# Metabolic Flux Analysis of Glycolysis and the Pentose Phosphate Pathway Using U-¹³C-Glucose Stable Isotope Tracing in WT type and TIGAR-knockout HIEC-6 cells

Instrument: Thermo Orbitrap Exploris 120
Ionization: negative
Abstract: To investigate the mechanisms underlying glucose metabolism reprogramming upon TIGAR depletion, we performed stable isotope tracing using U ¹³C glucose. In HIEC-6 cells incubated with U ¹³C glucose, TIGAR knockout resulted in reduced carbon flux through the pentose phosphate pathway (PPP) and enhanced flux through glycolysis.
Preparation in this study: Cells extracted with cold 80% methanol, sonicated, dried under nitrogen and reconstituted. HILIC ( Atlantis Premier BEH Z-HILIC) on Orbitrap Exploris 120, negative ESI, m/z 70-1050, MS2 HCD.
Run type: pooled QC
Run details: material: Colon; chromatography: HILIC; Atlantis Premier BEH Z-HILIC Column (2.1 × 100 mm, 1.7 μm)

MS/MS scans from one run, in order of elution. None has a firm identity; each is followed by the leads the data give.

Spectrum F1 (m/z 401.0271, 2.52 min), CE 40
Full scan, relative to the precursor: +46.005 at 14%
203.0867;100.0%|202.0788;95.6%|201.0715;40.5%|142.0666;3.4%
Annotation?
Tentative formulas, best first: C16H19BrClN2O3- (score 0.46, explains 94%); C18H13N2O5S2- (score 0.41, explains 94%).

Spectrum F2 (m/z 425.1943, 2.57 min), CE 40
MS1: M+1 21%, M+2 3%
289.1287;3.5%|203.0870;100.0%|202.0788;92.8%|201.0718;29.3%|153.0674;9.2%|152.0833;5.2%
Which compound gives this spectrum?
By mass alone: 153.0674 C7H9N2O2-, 152.0833 C7H10N3O-.

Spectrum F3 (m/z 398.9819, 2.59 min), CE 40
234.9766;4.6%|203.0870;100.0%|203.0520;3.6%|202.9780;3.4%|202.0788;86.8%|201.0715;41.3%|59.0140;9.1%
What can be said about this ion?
Probably not a sample metabolite as such: copper adduct ion, CuC12H16O9S-. The spectrum may be mixed.
